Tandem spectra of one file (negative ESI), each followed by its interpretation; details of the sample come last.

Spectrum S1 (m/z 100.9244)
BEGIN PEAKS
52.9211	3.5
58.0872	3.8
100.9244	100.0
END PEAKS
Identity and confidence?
Reads as inorganic or metal-containing ion. This scan alone may not settle the call. (p = 0.78) The spectrum may be mixed. Elutes at 1797 s. CE 21.5.

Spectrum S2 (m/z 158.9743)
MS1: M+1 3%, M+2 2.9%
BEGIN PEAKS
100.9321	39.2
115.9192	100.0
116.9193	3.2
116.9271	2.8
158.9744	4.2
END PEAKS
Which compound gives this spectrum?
Reads as inorganic or metal-containing ion. (p = 0.80). Elutes at 1798 s. CE 21.5.

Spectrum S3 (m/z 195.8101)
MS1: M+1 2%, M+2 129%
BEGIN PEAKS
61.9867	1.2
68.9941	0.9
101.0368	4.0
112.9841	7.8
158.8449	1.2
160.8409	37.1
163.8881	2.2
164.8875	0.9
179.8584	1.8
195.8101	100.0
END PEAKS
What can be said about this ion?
Reads as inorganic or metal-containing ion. (p = 0.80). Elutes at 1798 s. CE 21.5.

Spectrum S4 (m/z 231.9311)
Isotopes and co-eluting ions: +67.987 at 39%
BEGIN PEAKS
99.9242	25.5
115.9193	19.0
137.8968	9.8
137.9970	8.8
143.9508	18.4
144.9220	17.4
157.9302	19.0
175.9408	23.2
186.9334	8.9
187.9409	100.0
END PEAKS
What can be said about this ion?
Reads as inorganic or metal-containing ion. (p = 0.80). Elutes at 1798 s. CE 21.5.

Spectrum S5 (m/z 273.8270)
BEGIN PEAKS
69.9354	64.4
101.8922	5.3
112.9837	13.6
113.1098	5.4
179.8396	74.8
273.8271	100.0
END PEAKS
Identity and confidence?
Reads as inorganic or metal-containing ion. (p = 0.80). Elutes at 1798 s. CE 21.5.

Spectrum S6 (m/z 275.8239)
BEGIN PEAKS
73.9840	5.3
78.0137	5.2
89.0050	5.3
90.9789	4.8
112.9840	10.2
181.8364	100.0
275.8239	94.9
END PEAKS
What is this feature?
Reads as inorganic or metal-containing ion. (p = 0.65). Elutes at 1798 s. CE 21.5.

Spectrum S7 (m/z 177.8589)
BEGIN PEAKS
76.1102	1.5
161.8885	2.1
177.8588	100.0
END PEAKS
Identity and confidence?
Reads as inorganic or metal-containing ion. This scan alone may not settle the call. (p = 0.78). Elutes at 1798 s. CE 21.5.

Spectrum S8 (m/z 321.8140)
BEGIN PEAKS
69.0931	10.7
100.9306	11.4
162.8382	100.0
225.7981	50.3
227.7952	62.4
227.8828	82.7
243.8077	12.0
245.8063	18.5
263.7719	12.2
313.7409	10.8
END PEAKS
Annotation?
Reads as inorganic or metal-containing ion. (p = 0.80). Elutes at 1798 s. CE 21.5.

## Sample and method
Organism or sample type: Solanum lycopersicum
Acquired on: Thermo Q Exactive Plus Orbitrap
This injection: treatment: control (no waterlogging); material: roots; method: C30 reversed phase, negative mode; extract: isopropanol/chloroform/methanol lipid extraction; strain: Moneymaker; chromatography: Reversed phase; Thermo Accucore C30 (150 x 2.1mm,2.6um)
Dataset: Hypoxia-driven dynamics of tomato root lipidome
